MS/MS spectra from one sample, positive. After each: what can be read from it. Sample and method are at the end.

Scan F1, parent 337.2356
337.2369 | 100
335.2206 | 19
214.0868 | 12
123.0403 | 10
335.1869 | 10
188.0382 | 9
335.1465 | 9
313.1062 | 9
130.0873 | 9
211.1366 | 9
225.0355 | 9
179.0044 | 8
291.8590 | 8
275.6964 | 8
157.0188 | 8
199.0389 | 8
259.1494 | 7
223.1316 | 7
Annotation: Composition C18H34NaO4+; not identified further. This ion alone may not settle the call. Elutes at 4.1 min.

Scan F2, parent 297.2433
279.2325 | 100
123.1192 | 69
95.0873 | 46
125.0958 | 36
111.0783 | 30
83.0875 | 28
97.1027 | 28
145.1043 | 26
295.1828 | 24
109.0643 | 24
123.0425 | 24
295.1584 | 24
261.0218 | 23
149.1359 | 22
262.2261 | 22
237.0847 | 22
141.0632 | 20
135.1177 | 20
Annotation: Composition C18H33O3+; not identified further. Some main peaks are unassigned, so the spectrum may be mixed. Elutes at 4.1 min.

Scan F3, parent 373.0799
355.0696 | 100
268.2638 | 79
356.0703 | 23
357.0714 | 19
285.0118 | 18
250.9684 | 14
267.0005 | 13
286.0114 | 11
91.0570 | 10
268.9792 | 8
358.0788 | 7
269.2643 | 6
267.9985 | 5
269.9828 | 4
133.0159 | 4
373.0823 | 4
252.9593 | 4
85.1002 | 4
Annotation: Likely siloxane background ion. Estimated probability 0.95. Elutes at 4.2 min.

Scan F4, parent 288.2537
106.0860 | 100 [C4H12NO2+]
88.0756 | 39 [C4H10NO+]
227.2025 | 18
95.0903 | 4
107.0911 | 3
123.1172 | 3
217.1901 | 3
202.1011 | 3
205.1382 | 3
219.1285 | 2
79.0582 | 2
109.1068 | 2
271.1637 | 2
197.0739 | 2
99.0825 | 2
165.1620 | 2
Annotation: [M+H]+ of C16H33NO3; a weak lead is Lauryl diethanolamide, CCCCCCCCCCCC(=O)N(CCO)CCO or something close to it. This scan alone may not settle the call. Estimated probability 0.53. Elutes at 4.2 min.
Chance of each structure for C16H33NO3 [M+H]+: Lauryl diethanolamide, CCCCCCCCCCCC(=O)N(CCO)CCO: 53% | N-[2-(2-hydroxyethoxy)ethyl]dodecanamide, CCCCCCCCCCCC(=O)NCCOCCO: 5% | something else: 42%

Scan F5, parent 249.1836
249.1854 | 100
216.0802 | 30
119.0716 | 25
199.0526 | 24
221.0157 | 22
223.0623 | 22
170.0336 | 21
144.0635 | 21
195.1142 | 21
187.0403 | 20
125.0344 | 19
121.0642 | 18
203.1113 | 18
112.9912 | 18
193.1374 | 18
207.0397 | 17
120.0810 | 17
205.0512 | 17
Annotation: No confident match or formula. Elutes at 4.2 min.

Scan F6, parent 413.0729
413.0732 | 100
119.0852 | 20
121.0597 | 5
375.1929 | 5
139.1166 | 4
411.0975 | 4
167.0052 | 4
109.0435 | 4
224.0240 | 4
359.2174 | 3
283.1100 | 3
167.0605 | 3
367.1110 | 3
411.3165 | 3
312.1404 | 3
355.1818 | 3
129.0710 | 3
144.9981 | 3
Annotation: Ion formula probably C19H11F6N2O2+. Elutes at 4.2 min.

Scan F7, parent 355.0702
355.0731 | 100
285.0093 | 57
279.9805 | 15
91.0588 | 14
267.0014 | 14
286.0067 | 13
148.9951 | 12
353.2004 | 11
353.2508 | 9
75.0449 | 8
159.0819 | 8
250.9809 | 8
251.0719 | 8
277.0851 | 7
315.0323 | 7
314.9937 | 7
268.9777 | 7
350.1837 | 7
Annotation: Likely siloxane background ion. This scan alone may not settle the call. Estimated probability 0.93. Elutes at 4.2 min.

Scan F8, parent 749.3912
375.2002 | 100 [C22H31O3S+]
376.2019 | 25
358.1973 | 16 [C22H30O2S+•]
343.1728 | 14 [C21H27O2S+]
377.1982 | 6
344.1756 | 5
211.0796 | 4
359.2045 | 4
179.0514 | 3
319.1379 | 2
345.1709 | 2
Annotation: Ion formula probably C44H61O6S2+. This ion alone may not settle the call. Estimated probability 0.64. Elutes at 4.3 min.

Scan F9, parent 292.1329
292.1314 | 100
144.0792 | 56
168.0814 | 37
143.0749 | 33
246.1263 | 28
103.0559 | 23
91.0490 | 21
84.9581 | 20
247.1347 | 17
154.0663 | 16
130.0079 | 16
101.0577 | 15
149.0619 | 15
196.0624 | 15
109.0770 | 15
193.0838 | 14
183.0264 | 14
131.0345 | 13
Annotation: Mass differences fit CH2O2 to 246.1263. Low-mass fragments fit 109.0770 C6H9N2+. Elutes at 4.3 min.

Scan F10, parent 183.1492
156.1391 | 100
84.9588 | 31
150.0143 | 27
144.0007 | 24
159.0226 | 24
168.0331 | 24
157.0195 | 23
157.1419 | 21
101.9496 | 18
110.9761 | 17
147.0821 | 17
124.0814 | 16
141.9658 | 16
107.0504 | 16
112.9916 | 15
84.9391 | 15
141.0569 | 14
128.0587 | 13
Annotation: Ion formula probably C10H19N2O+. This scan alone may not settle the call. Some main peaks are unassigned, so the spectrum may be mixed. Elutes at 4.3 min.

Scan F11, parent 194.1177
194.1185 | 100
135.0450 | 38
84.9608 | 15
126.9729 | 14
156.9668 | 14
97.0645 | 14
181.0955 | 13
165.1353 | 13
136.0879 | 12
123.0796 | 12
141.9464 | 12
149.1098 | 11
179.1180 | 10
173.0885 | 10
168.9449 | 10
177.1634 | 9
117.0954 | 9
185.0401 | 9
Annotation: Ion formula probably C11H16NO2+. Elutes at 4.3 min.

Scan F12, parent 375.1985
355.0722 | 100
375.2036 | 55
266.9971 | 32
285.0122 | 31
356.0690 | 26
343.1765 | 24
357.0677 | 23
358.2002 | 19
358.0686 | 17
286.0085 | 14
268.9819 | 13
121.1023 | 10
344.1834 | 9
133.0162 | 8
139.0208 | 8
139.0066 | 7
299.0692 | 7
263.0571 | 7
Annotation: Low-mass fragments fit 121.1023 C9H13+. Elutes at 4.3 min.

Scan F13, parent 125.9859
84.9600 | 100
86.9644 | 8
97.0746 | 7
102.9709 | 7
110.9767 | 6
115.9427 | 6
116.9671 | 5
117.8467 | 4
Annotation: Likely calcium adduct ion: CaC3H4NO2+. Estimated probability 0.65. Elutes at 4.3 min.

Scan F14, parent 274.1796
150.0556 | 100 [C8H8NO2+]
274.1759 | 30
139.0059 | 15
190.0847 | 11
265.0212 | 10
150.0352 | 9
211.9813 | 9
121.1033 | 9
86.0960 | 9 [C5H12N+]
123.1155 | 8
170.0925 | 8
216.0132 | 8
95.0793 | 8
123.0825 | 8
99.0829 | 8
155.0327 | 8
183.1049 | 7
218.1162 | 7
Annotation: C17H24NO2+; most likely C17H23NO2 as [M+H]+. No structure assigned. This scan alone may not settle the call. Estimated probability 0.78. Elutes at 4.4 min.

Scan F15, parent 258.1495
258.1497 | 100 [C16H20NO2+ (precursor)]
156.0810 | 23 [C11H10N+]
212.1435 | 23 [C15H18N+]
143.0729 | 20 [C10H9N+•]
144.0811 | 17 [C10H10N+]
170.0975 | 11 [C12H12N+]
223.0651 | 7
115.0550 | 6 [C9H7+]
169.0912 | 4
225.0331 | 4
81.0700 | 4 [C6H9+]
86.1003 | 4
145.0831 | 3
186.0265 | 3
128.0661 | 3
153.0691 | 3
205.0117 | 3
121.0875 | 3
Annotation: C16H20NO2+; most likely C16H19NO2 as [M+H]+. No structure assigned. Estimated probability 0.79. Elutes at 4.4 min.

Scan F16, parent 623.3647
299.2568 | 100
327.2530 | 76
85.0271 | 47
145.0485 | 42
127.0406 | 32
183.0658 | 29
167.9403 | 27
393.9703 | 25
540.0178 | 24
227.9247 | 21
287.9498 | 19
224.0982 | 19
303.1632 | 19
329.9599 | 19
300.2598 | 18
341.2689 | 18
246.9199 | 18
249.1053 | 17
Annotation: Composition C30H55O13+; not identified further. This scan alone may not settle the call. Elutes at 4.4 min.

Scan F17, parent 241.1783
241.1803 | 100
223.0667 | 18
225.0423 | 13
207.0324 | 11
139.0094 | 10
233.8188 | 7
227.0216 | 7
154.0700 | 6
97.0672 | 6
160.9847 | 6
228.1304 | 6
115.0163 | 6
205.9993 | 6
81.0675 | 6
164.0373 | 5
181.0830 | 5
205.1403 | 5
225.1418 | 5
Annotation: Unknown. Elutes at 4.4 min.

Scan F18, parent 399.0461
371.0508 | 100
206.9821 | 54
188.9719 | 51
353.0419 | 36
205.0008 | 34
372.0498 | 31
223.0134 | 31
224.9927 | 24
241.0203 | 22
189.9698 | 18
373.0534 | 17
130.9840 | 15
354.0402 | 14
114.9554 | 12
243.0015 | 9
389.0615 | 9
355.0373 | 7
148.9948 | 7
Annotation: Mass differences fit CO to 371.0508, CH2O2 to 353.0419, C6H8O6 to 223.0134. Elutes at 4.6 min.

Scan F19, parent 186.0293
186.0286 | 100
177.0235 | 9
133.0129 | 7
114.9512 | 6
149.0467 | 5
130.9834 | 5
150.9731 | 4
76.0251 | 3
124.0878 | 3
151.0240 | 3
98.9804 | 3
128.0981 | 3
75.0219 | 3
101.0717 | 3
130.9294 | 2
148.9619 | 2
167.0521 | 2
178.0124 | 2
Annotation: Not annotated. Elutes at 4.6 min.

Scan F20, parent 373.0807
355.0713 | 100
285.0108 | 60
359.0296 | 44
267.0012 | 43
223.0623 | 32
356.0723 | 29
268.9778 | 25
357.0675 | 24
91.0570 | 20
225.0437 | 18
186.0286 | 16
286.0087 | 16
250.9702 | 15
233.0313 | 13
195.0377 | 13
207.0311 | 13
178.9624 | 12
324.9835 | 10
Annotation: Likely siloxane background ion. Estimated probability 0.95. Elutes at 4.6 min.

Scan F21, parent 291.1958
249.1854 | 100 [C16H25O2+]
291.1964 | 36 [C18H27O3+ (precursor)]
233.1547 | 33 [C15H21O2+]
250.1893 | 24
203.1061 | 12 [C13H15O2+]
219.1399 | 10
217.1530 | 8
161.0919 | 7
234.1553 | 7
173.0975 | 6
133.0640 | 4
139.0354 | 4
145.0632 | 4
191.1013 | 3
101.0612 | 3
96.9381 | 3
204.1086 | 3
128.0616 | 2
Annotation: C18H27O3+; most likely C18H26O3 as [M+H]+. No structure assigned. This scan alone may not settle the call. Estimated probability 0.76. Elutes at 4.7 min.
Chance of each structure for C18H26O3 [M+H]+: Inocoterone acetate, CCC1=C2CCC3(C)C(OC(C)=O)CCC3C2CCC1=O: 22% | COc1cc(C)c(OC(C)=O)c2c1C(C)CCC2C(C)C: 8% | COc1c(C)cc2c(c1OC)C(C)CCC2C(C)CC=O: 4% | something else: 66%

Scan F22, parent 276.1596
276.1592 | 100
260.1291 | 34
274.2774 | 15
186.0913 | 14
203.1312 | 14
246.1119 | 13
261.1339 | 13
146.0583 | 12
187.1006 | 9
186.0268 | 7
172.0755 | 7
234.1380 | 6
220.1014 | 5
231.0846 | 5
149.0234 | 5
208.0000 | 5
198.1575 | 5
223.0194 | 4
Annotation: Composition C16H22NO3+; not identified further. Elutes at 4.7 min.

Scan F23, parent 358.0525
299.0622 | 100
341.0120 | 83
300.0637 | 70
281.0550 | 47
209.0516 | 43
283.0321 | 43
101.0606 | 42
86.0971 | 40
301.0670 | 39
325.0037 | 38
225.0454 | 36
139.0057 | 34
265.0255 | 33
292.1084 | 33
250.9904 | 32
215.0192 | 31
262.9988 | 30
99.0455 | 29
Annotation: Low-mass fragments fit 101.0606 C5H9O2+, 86.0971 C5H12N+. Commonly read as 86.0971 (leucine or isoleucine immonium), though other structures fit. Elutes at 4.7 min.

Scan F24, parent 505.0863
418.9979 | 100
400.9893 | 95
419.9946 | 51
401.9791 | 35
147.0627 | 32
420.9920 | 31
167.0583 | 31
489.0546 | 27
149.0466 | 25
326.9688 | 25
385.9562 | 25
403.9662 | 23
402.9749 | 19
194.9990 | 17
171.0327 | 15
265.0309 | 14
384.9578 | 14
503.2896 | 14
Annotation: Unknown. Elutes at 4.7 min.

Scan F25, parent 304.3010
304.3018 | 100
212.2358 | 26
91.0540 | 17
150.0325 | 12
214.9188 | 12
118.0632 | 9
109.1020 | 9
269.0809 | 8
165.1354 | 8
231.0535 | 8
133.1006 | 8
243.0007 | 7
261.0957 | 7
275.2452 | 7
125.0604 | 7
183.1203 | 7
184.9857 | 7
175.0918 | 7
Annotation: Ion formula probably C21H38N+. Elutes at 4.8 min.

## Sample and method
Species: Eggerthella lenta
Mass spectrometer: maXis
Preparation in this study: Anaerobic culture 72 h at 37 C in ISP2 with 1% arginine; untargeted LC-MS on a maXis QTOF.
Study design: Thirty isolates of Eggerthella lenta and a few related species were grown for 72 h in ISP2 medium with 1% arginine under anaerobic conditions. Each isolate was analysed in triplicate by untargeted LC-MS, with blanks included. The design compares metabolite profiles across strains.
Medium: ISP2 with 1% arginine
Strain: DSM2243DSMZ
Method: maXis
Time: 72 h
Setting: anaerobic, 37 C
Dataset: UCSF E lenta cultures of 30 isolates
